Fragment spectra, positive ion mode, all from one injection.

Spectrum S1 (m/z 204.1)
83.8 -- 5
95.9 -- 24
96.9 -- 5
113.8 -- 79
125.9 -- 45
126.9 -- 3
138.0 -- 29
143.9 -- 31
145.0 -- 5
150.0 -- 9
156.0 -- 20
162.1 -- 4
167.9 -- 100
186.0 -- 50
Ion formula probably C8H14NO5+. This spectrum alone may not be enough to confirm it. tR 43.4 min. Energy setting: 35.

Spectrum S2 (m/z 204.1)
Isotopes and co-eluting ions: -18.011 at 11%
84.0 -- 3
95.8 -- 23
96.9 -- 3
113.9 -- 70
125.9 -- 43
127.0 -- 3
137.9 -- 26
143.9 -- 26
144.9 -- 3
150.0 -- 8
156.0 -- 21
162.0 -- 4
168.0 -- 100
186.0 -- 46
Ion formula probably C8H14NO5+. This spectrum alone may not be enough to confirm it. tR 42.9 min. Energy setting: 35.

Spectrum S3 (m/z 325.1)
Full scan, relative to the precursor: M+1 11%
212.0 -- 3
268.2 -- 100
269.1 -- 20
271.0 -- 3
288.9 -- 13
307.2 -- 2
Ion formula probably C12H21O10+. This spectrum alone may not be enough to confirm it. tR 42.6 min. Energy setting: 35.

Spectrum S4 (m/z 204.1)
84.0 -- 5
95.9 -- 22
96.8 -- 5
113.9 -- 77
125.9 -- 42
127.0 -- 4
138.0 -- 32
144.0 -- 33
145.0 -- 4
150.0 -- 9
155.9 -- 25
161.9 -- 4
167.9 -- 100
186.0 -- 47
Ion formula probably C8H14NO5+. This spectrum alone may not be enough to confirm it. tR 43.8 min. Energy setting: 35.

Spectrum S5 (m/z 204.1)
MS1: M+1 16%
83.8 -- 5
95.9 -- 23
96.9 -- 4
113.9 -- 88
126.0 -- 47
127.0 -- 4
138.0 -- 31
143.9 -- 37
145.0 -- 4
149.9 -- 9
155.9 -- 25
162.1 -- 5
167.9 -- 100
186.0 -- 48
Ion formula probably C8H14NO5+. This spectrum alone may not be enough to confirm it. tR 42.3 min. Energy setting: 35.

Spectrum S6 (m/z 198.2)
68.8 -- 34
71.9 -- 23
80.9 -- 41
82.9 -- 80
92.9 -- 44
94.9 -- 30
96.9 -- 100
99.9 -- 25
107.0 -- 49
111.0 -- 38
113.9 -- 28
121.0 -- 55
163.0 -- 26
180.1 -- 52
Ion formula probably C12H24NO+. This spectrum alone may not be enough to confirm it. tR 42.7 min. Energy setting: 35.

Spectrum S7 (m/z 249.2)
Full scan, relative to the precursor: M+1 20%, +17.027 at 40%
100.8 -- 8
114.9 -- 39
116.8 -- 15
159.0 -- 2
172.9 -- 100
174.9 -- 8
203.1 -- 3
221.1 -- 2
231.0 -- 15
Ion formula probably C13H29O4+. This spectrum alone may not be enough to confirm it. tR 42.5 min. Energy setting: 35.

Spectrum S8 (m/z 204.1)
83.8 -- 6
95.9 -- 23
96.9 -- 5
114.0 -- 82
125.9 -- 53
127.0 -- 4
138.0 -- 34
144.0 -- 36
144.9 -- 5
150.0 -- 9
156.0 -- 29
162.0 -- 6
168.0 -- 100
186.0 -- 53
Ion formula probably C8H14NO5+. This spectrum alone may not be enough to confirm it. tR 42.8 min. Energy setting: 35.

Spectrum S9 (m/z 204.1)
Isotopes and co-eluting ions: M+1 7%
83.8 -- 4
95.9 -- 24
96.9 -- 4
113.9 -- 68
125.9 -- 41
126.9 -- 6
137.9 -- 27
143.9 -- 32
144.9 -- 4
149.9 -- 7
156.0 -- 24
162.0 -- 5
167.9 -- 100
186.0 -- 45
Ion formula probably C8H14NO5+. This spectrum alone may not be enough to confirm it. tR 44.1 min. Energy setting: 35.

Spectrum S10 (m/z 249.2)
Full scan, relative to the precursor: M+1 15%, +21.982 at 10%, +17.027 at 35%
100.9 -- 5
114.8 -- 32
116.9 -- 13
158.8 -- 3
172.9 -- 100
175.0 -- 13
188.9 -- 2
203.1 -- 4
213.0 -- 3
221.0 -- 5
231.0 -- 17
Ion formula probably C13H29O4+. This spectrum alone may not be enough to confirm it. tR 43.5 min. Energy setting: 35.

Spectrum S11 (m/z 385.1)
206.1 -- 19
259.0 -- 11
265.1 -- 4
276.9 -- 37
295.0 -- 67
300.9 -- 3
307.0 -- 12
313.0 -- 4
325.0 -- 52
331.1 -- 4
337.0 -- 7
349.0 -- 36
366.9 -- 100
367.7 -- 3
Ion formula probably C20H17O8+. This spectrum alone may not be enough to confirm it. tR 43.7 min. Energy setting: 35.

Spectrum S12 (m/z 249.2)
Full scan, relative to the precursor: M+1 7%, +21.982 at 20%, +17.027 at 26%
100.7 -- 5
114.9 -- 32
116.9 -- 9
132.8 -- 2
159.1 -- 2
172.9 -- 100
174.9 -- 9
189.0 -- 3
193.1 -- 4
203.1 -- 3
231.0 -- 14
Ion formula probably C13H29O4+. This spectrum alone may not be enough to confirm it. tR 42.4 min. Energy setting: 35.

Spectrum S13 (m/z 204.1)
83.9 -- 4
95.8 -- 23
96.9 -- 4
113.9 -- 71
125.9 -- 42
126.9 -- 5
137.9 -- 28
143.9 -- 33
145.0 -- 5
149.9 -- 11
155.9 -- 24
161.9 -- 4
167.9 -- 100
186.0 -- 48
Ion formula probably C8H14NO5+. This spectrum alone may not be enough to confirm it. tR 43.3 min. Energy setting: 35.

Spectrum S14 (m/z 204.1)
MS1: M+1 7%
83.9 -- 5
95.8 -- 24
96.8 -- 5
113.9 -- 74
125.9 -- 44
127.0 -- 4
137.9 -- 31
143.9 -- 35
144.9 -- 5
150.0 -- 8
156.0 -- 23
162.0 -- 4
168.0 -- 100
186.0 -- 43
Ion formula probably C8H14NO5+. This spectrum alone may not be enough to confirm it. tR 42.3 min. Energy setting: 35.

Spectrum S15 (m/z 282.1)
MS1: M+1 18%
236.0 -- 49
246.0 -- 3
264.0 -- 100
Ion formula probably C13H16NO6+. This spectrum alone may not be enough to confirm it. tR 44.0 min. Energy setting: 35.

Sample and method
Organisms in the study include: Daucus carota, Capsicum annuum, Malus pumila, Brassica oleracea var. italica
Instrument: LTQ-FT (Thermo Fisher Scientific)
Sample metadata: tissue: flesh of fruit; organism: Vitis sp.; isolate: KDRI2022_SE62_KP007
Dataset: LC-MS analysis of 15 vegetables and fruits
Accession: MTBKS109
